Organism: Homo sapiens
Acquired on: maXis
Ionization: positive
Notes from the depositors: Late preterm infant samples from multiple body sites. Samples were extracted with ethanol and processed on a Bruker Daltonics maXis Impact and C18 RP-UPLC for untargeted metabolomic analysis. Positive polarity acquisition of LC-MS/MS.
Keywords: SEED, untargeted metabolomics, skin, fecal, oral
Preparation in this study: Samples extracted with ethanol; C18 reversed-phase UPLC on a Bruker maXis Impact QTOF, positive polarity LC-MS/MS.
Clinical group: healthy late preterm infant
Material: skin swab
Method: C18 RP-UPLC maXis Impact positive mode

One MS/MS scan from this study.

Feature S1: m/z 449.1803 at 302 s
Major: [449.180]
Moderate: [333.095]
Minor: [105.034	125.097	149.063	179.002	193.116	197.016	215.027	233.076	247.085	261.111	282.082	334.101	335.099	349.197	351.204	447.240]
Tentative composition C21H30NaO9+. A better scan would help confirm this. Estimated probability 0.85.
Assigned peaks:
m/z 105.034 C7H5O+
m/z 125.097 C8H13O+
m/z 233.076 C11H14NaO4+
m/z 247.085 C10H15O7+
m/z 333.095 C15H18NaO7+ loss of C6H12O2
m/z 449.180 C21H30NaO9+ precursor
